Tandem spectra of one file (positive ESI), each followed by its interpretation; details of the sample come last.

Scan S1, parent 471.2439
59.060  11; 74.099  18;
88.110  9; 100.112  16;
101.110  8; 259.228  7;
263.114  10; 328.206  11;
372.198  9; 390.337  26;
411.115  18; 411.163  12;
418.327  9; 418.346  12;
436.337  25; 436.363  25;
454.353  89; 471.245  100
Fragments with one fitting formula: 100.112 C6H14N+, 59.060 C2H7N2+. Observed at 1.0 min.

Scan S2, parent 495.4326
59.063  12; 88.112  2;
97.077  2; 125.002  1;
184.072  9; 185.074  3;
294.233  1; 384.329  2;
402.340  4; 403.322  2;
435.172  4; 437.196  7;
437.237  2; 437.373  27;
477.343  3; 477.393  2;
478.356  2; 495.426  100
Fragments with one fitting formula: 97.077 C5H9N2+, 88.112 C5H14N+. Observed at 1.0 min.

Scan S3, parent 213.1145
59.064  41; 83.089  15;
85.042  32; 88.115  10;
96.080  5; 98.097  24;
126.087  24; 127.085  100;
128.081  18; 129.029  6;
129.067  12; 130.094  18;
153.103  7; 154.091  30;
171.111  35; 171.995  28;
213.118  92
Fragments with one fitting formula: 98.097 C6H12N+. Observed at 1.1 min.

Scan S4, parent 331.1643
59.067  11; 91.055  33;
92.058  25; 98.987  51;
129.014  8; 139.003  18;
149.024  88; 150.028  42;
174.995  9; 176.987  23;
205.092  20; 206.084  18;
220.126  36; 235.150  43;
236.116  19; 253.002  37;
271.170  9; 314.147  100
Fragments with one fitting formula: 91.055 C7H7+. Often a marker: 91.055 (benzyl or tropylium); isomers are possible. Observed at 1.5 min.

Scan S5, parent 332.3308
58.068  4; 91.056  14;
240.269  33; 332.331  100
[M]+ of C23H42N; probably Benzyl-dimethyl-tetradecylammonium, CCCCCCCCCCCCCC[N+](C)(C)Cc1ccccc1 or a near isomer. Class: Benzene and substituted derivatives. This scan alone may not settle the call. Confidence 0.86. Observed at 1.6 min.
Peak formulas, by exact mass: 240.269 C16H34N+; 332.331 C23H42N+ precursor
Structure candidates for C23H42N [M]+, most likely first: Benzyl-dimethyl-tetradecylammonium, CCCCCCCCCCCCCC[N+](C)(C)Cc1ccccc1 0.86; something else 0.14

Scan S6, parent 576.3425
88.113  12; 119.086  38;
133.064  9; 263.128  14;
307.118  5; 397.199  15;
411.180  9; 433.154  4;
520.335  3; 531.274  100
Fragments with one fitting formula: 119.086 C9H11+, 88.113 C5H14N+. Observed at 2.0 min.

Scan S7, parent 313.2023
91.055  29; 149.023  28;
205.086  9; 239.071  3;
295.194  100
Ranked ion formulas (unconfirmed): C18H25N4O+ (59% of fragment height). The first would be C18H24N4O as [M+H]+. If C18H25N4O+: main product ions: 295.194 C18H23N4+, 91.055 C7H7+. Observed at 2.2 min.

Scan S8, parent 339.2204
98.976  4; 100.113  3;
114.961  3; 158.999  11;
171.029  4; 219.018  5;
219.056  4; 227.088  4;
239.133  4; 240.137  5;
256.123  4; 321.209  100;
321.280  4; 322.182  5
Ranked ion formulas (unconfirmed): C18H32N2O2P+ (45% of fragment height); C20H27N4O+ (41% of fragment height). Neutral losses: H2O to 321.209. Observed at 2.4 min.

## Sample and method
Organism or sample type: Homo sapiens
This injection: treatment: peak exercise; method: reversed-phase LC-MS, positive mode, QTOF; material: plasma; clinical group: scleroderma with PAH
Dataset: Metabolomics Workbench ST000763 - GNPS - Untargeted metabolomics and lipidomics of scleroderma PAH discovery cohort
